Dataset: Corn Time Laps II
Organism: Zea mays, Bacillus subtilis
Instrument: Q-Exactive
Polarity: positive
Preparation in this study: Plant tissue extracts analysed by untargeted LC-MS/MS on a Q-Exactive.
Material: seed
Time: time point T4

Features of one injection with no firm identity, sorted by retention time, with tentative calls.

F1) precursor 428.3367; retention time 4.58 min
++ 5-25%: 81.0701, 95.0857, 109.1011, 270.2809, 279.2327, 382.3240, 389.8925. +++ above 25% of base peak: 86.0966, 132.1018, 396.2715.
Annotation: C24H46NO5+; most likely C24H45NO5 as [M+H]+. No structure assigned. Likely class: Carboxylic acids and derivatives.
Ranked candidates for C24H45NO5 [M+H]+: CC(C)CC(NC(=O)CCCCCCCC1OC1CCCCCCCCO)C(=O)O (in silico): 7% | CC(C)CC(NC(=O)CCCCCCCCCCCCCCCCC(=O)O)C(=O)O (in silico): 4% | not listed: 89%
Peaks: 279.2327 = C18H31O2+ | 132.1018 = C6H14NO2+ | 109.1011 = C8H13+ | 95.0857 = C7H11+ | 86.0966 = C5H12N+ | 81.0701 = C6H9+

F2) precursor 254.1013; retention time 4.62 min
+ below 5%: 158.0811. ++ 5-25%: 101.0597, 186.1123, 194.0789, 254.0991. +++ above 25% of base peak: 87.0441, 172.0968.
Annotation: [M+Na]+ of C10H17NO5; best candidate, uncertain: 2-[acetyl(2-acetyloxyethyl)amino]ethyl acetate, CC(=O)OCCN(CCOC(C)=O)C(C)=O. Likely class: Carboxylic acids and derivatives.
Ranked candidates for C10H17NO5 [M+Na]+: 2-[acetyl(2-acetyloxyethyl)amino]ethyl acetate, CC(=O)OCCN(CCOC(C)=O)C(C)=O: 65% | not listed: 35%
Peaks: 254.0991 = precursor | 194.0789 = C8H13NNaO3+ (loss of C2H4O2) | 186.1123 = C9H16NO3+ (loss of CHNaO2) | 172.0968 = C8H14NO3+ (loss of C2H3NaO2) | 101.0597 = C5H9O2+ | 87.0441 = C4H7O2+

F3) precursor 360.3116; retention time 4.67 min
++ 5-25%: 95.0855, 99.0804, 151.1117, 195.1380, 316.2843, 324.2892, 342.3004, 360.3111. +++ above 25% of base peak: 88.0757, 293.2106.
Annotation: Best ion formula, uncertain: C20H42NO4+.
Peaks: 360.3111 = precursor | 342.3004 = C20H40NO3+ (loss of H2O) | 324.2892 = C20H38NO2+ (loss of 2 H2O) | 316.2843 = C18H38NO3+ (loss of C2H4O) | 195.1380 = C12H19O2+ | 151.1117 = C10H15O+ | 99.0804 = C6H11O+ | 95.0855 = C7H11+ | 88.0757 = C4H10NO+

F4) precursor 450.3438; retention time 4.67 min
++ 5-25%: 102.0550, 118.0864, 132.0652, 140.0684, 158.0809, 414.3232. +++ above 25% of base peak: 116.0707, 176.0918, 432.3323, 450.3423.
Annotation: C23H48NO7+; most likely C23H47NO7 as [M+H]+. No structure assigned.
Peaks: 450.3423 = precursor | 432.3323 = C23H46NO6+ (loss of H2O) | 414.3232 = C23H44NO5+ (loss of 2 H2O) | 176.0918 = C7H14NO4+ | 158.0809 = C7H12NO3+ | 132.0652 = C5H10NO3+ | 118.0864 = C5H12NO2+ | 116.0707 = C5H10NO2+ | 102.0550 = C4H8NO2+

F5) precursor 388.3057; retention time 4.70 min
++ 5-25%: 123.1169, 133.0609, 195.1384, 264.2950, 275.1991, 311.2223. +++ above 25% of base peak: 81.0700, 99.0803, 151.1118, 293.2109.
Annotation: Best ion formula, uncertain: C21H42NO5+.
Peaks: 311.2223 = C18H31O4+ (loss of C3H11NO) | 293.2109 = C18H29O3+ (loss of C3H13NO2) | 195.1384 = C12H19O2+ | 151.1118 = C10H15O+ | 123.1169 = C9H15+ | 99.0803 = C6H11O+ | 81.0700 = C6H9+

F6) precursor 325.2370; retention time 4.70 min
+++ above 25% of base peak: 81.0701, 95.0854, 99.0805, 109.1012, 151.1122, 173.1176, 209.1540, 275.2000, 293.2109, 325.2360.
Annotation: Tentatively the lipid FA 18:3;O2 methyl ester (C19H32O4, [M+H]+).
Peaks: 325.2360 = precursor | 293.2109 = C18H29O3+ (loss of CH4O) | 275.2000 = C18H27O2+ (loss of CH6O2) | 209.1540 = C13H21O2+ | 173.1176 = C9H17O3+ | 151.1122 = C10H15O+ | 109.1012 = C8H13+ | 99.0805 = C6H11O+ | 95.0854 = C7H11+ | 81.0701 = C6H9+

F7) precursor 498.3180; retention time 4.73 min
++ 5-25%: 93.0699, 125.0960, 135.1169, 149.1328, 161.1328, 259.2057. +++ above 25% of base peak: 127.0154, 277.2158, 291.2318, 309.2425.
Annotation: Fragments with one fitting formula: 161.1328 C12H17+, 149.1328 C11H17+, 135.1169 C10H15+, 125.0960 C8H13O+, 93.0699 C7H9+. Ranked ion formulas (unconfirmed): C23H49NO8P+ 0.37.

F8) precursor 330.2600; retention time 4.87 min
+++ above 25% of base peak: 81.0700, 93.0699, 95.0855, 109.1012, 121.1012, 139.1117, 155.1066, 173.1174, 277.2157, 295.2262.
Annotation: Fragments with one fitting formula: 121.1012 C9H13+, 109.1012 C8H13+, 95.0855 C7H11+, 93.0699 C7H9+, 81.0700 C6H9+.

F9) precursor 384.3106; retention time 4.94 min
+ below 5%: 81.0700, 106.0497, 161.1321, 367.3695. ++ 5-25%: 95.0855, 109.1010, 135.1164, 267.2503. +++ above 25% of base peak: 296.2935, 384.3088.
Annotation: Best ion formula, uncertain: C22H42NO4+.
Peaks: 384.3088 = precursor | 296.2935 = C19H38NO+ (loss of C3H4O3) | 161.1321 = C12H17+ | 135.1164 = C10H15+ | 109.1010 = C8H13+ | 106.0497 = C3H8NO3+ | 95.0855 = C7H11+ | 81.0700 = C6H9+

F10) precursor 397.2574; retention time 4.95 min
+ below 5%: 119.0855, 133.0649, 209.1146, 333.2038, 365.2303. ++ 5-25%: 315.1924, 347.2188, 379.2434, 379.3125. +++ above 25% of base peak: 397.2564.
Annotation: Neutral losses: CH4O to 365.2303. Fragments with one fitting formula: 119.0855 C9H11+.

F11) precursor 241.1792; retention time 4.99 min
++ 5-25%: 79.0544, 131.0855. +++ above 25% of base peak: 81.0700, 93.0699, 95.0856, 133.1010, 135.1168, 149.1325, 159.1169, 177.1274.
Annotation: Tentatively the lipid FA 12:2;O ethyl ester (C14H24O3, [M+H]+).
Peaks: 177.1274 = C12H17O+ (loss of C2H8O2) | 159.1169 = C12H15+ (loss of C2H10O3) | 149.1325 = C11H17+ (loss of C3H8O3) | 135.1168 = C10H15+ | 131.0855 = C10H11+ | 95.0856 = C7H11+ | 93.0699 = C7H9+ | 81.0700 = C6H9+ | 79.0544 = C6H7+

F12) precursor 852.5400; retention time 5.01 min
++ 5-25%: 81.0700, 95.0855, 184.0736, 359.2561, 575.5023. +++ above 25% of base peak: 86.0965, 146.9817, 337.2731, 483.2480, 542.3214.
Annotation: Best ion formula, uncertain: C44H80NNaO11P+.
Peaks: 483.2480 = C23H41NaO7P+ | 359.2561 = C21H36NaO3+ | 337.2731 = C21H37O3+ | 146.9817 = C2H5NaO4P+ | 95.0855 = C7H11+ | 86.0965 = C5H12N+ | 81.0700 = C6H9+

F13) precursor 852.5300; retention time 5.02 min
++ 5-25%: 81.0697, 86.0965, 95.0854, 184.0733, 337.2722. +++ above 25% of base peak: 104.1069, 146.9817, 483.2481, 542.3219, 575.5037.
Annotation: Fragments with one fitting formula: 104.1069 C5H14NO+, 95.0854 C7H11+, 86.0965 C5H12N+, 81.0697 C6H9+.

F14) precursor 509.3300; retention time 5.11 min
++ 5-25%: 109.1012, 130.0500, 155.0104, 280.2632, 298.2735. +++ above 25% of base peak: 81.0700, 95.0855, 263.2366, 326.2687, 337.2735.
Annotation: Fragments with one fitting formula: 130.0500 C5H8NO3+, 109.1012 C8H13+, 95.0855 C7H11+, 81.0700 C6H9+.

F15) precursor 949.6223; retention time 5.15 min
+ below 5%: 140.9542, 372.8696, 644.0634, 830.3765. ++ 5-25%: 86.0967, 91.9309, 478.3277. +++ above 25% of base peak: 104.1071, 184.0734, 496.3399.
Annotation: Fragments with one fitting formula: 104.1071 C5H14NO+, 86.0967 C5H12N+.

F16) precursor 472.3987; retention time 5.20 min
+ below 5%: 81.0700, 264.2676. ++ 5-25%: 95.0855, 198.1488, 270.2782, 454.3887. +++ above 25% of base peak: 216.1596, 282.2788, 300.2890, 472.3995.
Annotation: Tentatively the lipid Cer 27:1;O4 (C27H53NO5, [M+H]+).
Peaks: 472.3995 = precursor | 454.3887 = C27H52NO4+ (loss of H2O) | 300.2890 = C18H38NO2+ | 282.2788 = C18H36NO+ | 270.2782 = C17H36NO+ | 264.2676 = C18H34N+ | 216.1596 = C11H22NO3+ | 198.1488 = C11H20NO2+ | 95.0855 = C7H11+ | 81.0700 = C6H9+

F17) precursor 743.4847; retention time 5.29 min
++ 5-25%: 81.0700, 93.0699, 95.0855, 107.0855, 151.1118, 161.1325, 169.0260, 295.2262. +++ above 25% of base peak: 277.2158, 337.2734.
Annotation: Ranked ion formulas (unconfirmed): C40H72O10P+ 0.68; C45H68NaO7+ 0.10. If right, neutral C40H71O10P, [M+H]+. Under C40H72O10P+: assigned ions: 337.2734 C21H37O3+, 295.2262 C18H31O3+, 277.2158 C18H29O2+, 169.0260 C4H10O5P+, 161.1325 C12H17+, 151.1118 C10H15O+, 107.0855 C8H11+, 95.0855 C7H11+, 93.0699 C7H9+, 81.0700 C6H9+.

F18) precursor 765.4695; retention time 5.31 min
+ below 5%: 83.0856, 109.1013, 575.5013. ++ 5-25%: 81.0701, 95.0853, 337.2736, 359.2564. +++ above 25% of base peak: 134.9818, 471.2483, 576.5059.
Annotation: Fragments with one fitting formula: 95.0853 C7H11+, 81.0701 C6H9+.

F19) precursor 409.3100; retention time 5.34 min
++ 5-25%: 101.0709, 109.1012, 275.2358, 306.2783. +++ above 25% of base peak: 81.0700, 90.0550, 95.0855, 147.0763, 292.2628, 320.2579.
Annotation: Fragments with one fitting formula: 147.0763 C5H11N2O3+, 109.1012 C8H13+, 101.0709 C4H9N2O+, 95.0855 C7H11+, 90.0550 C3H8NO2+, 81.0700 C6H9+.

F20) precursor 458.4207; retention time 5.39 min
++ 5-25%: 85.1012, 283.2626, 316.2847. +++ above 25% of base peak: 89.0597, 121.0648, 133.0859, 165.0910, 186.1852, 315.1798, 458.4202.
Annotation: Best ion formula, uncertain: C27H56NO4+.
Peaks: 458.4202 = precursor | 316.2847 = C18H38NO3+ | 283.2626 = C18H35O2+ | 186.1852 = C11H24NO+ | 165.0910 = C10H13O2+ | 121.0648 = C8H9O+ | 85.1012 = C6H13+

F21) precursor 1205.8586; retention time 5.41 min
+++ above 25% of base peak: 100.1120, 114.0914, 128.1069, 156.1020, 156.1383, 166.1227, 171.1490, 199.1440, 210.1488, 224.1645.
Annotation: C61H113N12O12+; most likely C61H109N11O12 as [M+NH4]+. No structure assigned. Likely class: Peptidomimetics.
Ranked candidates for C61H109N11O12 [M+NH4]+: Cyclosporin B, CC=CCC(C)C(O)C1C(=O)NC(C)C(=O)N(C)CC(=O)N(C)C(CC(C)C)C(=O)NC(C(C)C)C(=O)N(C)C(CC(C)C)C(=O)NC(C)C(=O)NC(C)C(=O)N(C)C(CC(C)C)C(=O)N(C)C(CC(C)C)C(=O)N(C)C(C(C)C)C(=O)N1C: 10% | not listed: 90%
Peaks: 224.1645 = C13H22NO2+ | 210.1488 = C12H20NO2+ | 199.1440 = C10H19N2O2+ | 171.1490 = C9H19N2O+ | 166.1227 = C10H16NO+ | 156.1383 = C9H18NO+ | 156.1020 = C8H14NO2+ | 128.1069 = C7H14NO+ | 114.0914 = C6H12NO+ | 100.1120 = C6H14N+

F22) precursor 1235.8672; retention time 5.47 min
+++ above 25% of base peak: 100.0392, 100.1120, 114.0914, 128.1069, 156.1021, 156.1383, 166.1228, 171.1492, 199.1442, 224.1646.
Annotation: C62H115N12O13+; most likely C62H111N11O13 as [M+NH4]+. No structure assigned. Likely class: Peptidomimetics.
Ranked candidates for C62H111N11O13 [M+NH4]+: Cyclosporin C, CC=CCC(C)C(O)C1C(=O)NC(C(C)O)C(=O)N(C)CC(=O)N(C)C(CC(C)C)C(=O)NC(C(C)C)C(=O)N(C)C(CC(C)C)C(=O)NC(C)C(=O)NC(C)C(=O)N(C)C(CC(C)C)C(=O)N(C)C(CC(C)C)C(=O)N(C)C(C(C)C)C(=O)N1C: 14% | CC=CCC(C)C(O)C1C(=O)NC(CC)C(=O)N(C)CC(=O)N(C)C(CC(C)C)C(=O)NC(C(C)C)C(=O)N(C)C(CC(C)C)C(=O)NC(C)C(=O)NC(C)C(=O)N(C)C(CC(C)C)C(=O)N(C)C(CC(C)(C)O)C(=O)N(C)C(C(C)C)C(=O)N1C: 3% | CC=CCC(C)C(O)C1C(=O)NC(CC)C(=O)N(C)CC(=O)N(C)C(CC(C)C)C(=O)NC(C(C)C)C(=O)N(C)C(CC(C)C)C(=O)NC(C)C(=O)NC(C)C(=O)N(C)C(CC(C)C)C(=O)N(C)C(CC(C)C)C(=O)N(C)C(O)(C(C)C)C(=O)N1C: 3% | not listed: 80%
Peaks: 224.1646 = C13H22NO2+ | 199.1442 = C10H19N2O2+ | 171.1492 = C9H19N2O+ | 166.1228 = C10H16NO+ | 156.1383 = C9H18NO+ | 156.1021 = C8H14NO2+ | 128.1069 = C7H14NO+ | 114.0914 = C6H12NO+ | 100.1120 = C6H14N+ | 100.0392 = C4H6NO2+

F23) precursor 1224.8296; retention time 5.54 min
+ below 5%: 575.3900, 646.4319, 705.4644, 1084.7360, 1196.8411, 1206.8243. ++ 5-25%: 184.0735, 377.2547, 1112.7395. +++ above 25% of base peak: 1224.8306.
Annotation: Neutral losses: H2O to 1206.8243.

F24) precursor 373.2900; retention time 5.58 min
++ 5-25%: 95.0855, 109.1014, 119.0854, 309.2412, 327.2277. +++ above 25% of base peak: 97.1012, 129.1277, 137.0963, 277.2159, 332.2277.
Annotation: Fragments with one fitting formula: 137.0963 C9H13O+, 129.1277 C8H17O+, 119.0854 C9H11+, 109.1014 C8H13+, 97.1012 C7H13+, 95.0855 C7H11+.

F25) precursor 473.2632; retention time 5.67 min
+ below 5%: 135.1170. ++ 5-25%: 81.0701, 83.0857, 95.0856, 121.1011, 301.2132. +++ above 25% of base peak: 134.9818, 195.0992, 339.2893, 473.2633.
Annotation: Tentatively CCCCCCCCC=CCCCCCCCC(=O)OCC(O)COP(=O)(O)OC or a related isomer (C22H43O7P, [M+Na]+). Likely class: Glycerophospholipids.
Ranked candidates for C22H43O7P [M+Na]+: CCCCCCCCC=CCCCCCCCC(=O)OCC(O)COP(=O)(O)OC: 35% | CCCCCCCCC=CCCCCCCCC(=O)OC(CO)COP(=O)(O)OC: 25% | not listed: 40%
Peaks: 473.2633 = precursor | 339.2893 = C21H39O3+ | 195.0992 = C9H16NaO3+ | 135.1170 = C10H15+ | 134.9818 = CH5NaO4P+ | 121.1011 = C9H13+ | 95.0856 = C7H11+ | 83.0857 = C6H11+ | 81.0701 = C6H9+

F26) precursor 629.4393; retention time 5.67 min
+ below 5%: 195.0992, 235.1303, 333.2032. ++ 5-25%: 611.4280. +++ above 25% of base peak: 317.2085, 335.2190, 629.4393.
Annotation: C36H62NaO7+; most likely C36H62O7 as [M+Na]+. No structure assigned. Likely class: Fatty Acyls.
Peaks: 629.4393 = precursor | 611.4280 = C36H60NaO6+ (loss of H2O) | 335.2190 = C18H32NaO4+ | 317.2085 = C18H30NaO3+

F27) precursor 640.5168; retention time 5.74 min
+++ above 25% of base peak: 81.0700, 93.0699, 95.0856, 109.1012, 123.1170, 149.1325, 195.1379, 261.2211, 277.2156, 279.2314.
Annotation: Best ion formula, uncertain: C37H70NO7+. Another ion of the same compound would help confirm this.
Peaks: 279.2314 = C18H31O2+ | 277.2156 = C18H29O2+ | 261.2211 = C18H29O+ | 195.1379 = C12H19O2+ | 149.1325 = C11H17+ | 123.1170 = C9H15+ | 109.1012 = C8H13+ | 95.0856 = C7H11+ | 93.0699 = C7H9+ | 81.0700 = C6H9+

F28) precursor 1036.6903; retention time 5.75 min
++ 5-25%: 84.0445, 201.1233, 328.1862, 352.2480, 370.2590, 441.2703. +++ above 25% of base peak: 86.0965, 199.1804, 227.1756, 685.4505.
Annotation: C53H94N7O13+; most likely C53H93N7O13 as [M+H]+. No structure assigned. Likely class: Peptidomimetics.
Ranked candidates for C53H93N7O13 [M+H]+: Surfactin C, CC(C)CCCCCCCCCC1CC(O)=NC(CCC(=O)O)C(O)=NC(CC(C)C)C(O)=NC(CC(C)C)C(O)=NC(C(C)C)C(O)=NC(CC(=O)O)C(O)=NC(CC(C)C)C(O)=NC(CC(C)C)C(=O)O1: 30% | CCCCCCCCCCCCC1CC(=O)NC(CCC(=O)O)C(=O)NC(CC(C)C)C(=O)NC(CC(C)C)C(=O)NC(C(C)C)C(=O)NC(CC(=O)O)C(=O)NC(CC(C)C)C(=O)NC(CC(C)C)C(=O)O1: 15% | CC(C)CCCCCCCCCCC1OC(=O)C(CC(C)C)NC(=O)C(CC(C)C)NC(=O)C(CC(=O)O)NC(=O)C(C(C)C)NC(=O)C(CC(C)C)NC(=O)C(CC(C)C)NC(=O)C(CCC(=O)O)NC1=O: 7% | CCC(C)CCCCCCCCC1CC(O)=NC(CCC(=O)O)C(O)=NC(CC(C)C)C(O)=NC(CC(C)C)C(O)=NC(C(C)C)C(O)=NC(CC(=O)O)C(O)=NC(CC(C)C)C(O)=NC(CC(C)C)C(=O)O1: 6% | CCC(C)CCCCCCCCC1CC(=O)NC(CCC(=O)O)C(=O)NC(CC(C)C)C(=O)NC(CC(C)C)C(=O)NC(C(C)C)C(=O)NC(CC(=O)O)C(=O)NC(CC(C)C)C(=O)NC(C(C)CC)C(=O)O1: 5% | not listed: 37%
Peaks: 328.1862 = C15H26N3O5+ | 227.1756 = C12H23N2O2+ | 201.1233 = C9H17N2O3+ | 199.1804 = C11H23N2O+ | 86.0965 = C5H12N+ | 84.0445 = C4H6NO+

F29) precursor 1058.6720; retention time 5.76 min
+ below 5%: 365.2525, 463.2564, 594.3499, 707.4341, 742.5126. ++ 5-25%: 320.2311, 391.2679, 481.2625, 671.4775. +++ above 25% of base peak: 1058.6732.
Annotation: C53H93N7NaO13+; most likely C53H93N7O13 as [M+Na]+. No structure assigned. Likely class: Peptidomimetics.
Ranked candidates for C53H93N7O13 [M+Na]+: Surfactin C, CC(C)CCCCCCCCCC1CC(O)=NC(CCC(=O)O)C(O)=NC(CC(C)C)C(O)=NC(CC(C)C)C(O)=NC(C(C)C)C(O)=NC(CC(=O)O)C(O)=NC(CC(C)C)C(O)=NC(CC(C)C)C(=O)O1: 18% | CC(C)CCCCCCCCCCC1OC(=O)C(CC(C)C)NC(=O)C(CC(C)C)NC(=O)C(CC(=O)O)NC(=O)C(C(C)C)NC(=O)C(CC(C)C)NC(=O)C(CC(C)C)NC(=O)C(CCC(=O)O)NC1=O: 10% | CCCCCCCCCCCCC1CC(=O)NC(CCC(=O)O)C(=O)NC(CC(C)C)C(=O)NC(CC(C)C)C(=O)NC(C(C)C)C(=O)NC(CC(=O)O)C(=O)NC(CC(C)C)C(=O)NC(CC(C)C)C(=O)O1: 7% | CCC(C)CCCCCCCCC1CC(O)=NC(CCC(=O)O)C(O)=NC(CC(C)C)C(O)=NC(CC(C)C)C(O)=NC(C(C)C)C(O)=NC(CC(=O)O)C(O)=NC(CC(C)C)C(O)=NC(CC(C)C)C(=O)O1: 6% | CCC(C)CCCCCCCCC1CC(=O)NC(CCC(=O)O)C(=O)NC(CC(C)C)C(=O)NC(CC(C)C)C(=O)NC(C(C)C)C(=O)NC(CC(=O)O)C(=O)NC(CC(C)C)C(=O)NC(C(C)CC)C(=O)O1: 5% | not listed: 54%
Peaks: 1058.6732 = precursor | 320.2311 = C16H31N3NaO2+

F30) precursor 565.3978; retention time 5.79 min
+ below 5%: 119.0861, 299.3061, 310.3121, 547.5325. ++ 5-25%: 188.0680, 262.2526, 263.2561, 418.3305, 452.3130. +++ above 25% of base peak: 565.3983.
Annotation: Fragments with one fitting formula: 119.0861 C9H11+.

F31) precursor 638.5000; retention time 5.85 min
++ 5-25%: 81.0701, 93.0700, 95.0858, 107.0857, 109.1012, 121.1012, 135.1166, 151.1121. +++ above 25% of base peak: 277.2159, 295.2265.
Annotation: Ranked ion formulas (unconfirmed): C37H68NO7+ 0.61. Under C37H68NO7+: assigned ions: 295.2265 C18H31O3+, 277.2159 C18H29O2+, 151.1121 C10H15O+, 135.1166 C10H15+, 121.1012 C9H13+, 109.1012 C8H13+, 107.0857 C8H11+, 95.0858 C7H11+, 93.0700 C7H9+, 81.0701 C6H9+.

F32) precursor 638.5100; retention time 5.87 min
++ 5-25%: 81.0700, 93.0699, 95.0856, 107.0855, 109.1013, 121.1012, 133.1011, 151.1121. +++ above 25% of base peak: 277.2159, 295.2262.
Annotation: Fragments with one fitting formula: 151.1121 C10H15O+, 133.1011 C10H13+, 121.1012 C9H13+, 109.1013 C8H13+, 107.0855 C8H11+, 95.0856 C7H11+, 93.0699 C7H9+, 81.0700 C6H9+. Ranked ion formulas (unconfirmed): C34H73NO7P+ 0.13; C36H68N3O6+ 0.10.

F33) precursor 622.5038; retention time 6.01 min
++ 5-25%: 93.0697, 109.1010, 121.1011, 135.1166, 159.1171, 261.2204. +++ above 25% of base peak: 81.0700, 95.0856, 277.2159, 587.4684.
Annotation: Best ion formula, uncertain: C37H68NO6+.
Ranked candidates for C37H64O6 [M+NH4]+: CCCCCC1OC1CC=CCCCCCCCC(=O)OCOC(=O)CCCCCCCC=CCC1OC1CCCCC: 22% | not listed: 78%
Peaks: 587.4684 = C37H63O5+ (loss of H2O + NH3) | 277.2159 = C18H29O2+ | 261.2204 = C18H29O+ | 159.1171 = C12H15+ | 135.1166 = C10H15+ | 121.1011 = C9H13+ | 109.1010 = C8H13+ | 95.0856 = C7H11+ | 93.0697 = C7H9+ | 81.0700 = C6H9+

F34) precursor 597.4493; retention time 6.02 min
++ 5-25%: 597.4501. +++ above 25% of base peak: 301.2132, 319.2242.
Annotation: Best ion formula, uncertain: C36H62NaO5+. A better scan would help confirm this.
Peaks: 597.4501 = precursor | 319.2242 = C18H32NaO3+ | 301.2132 = C18H30NaO2+
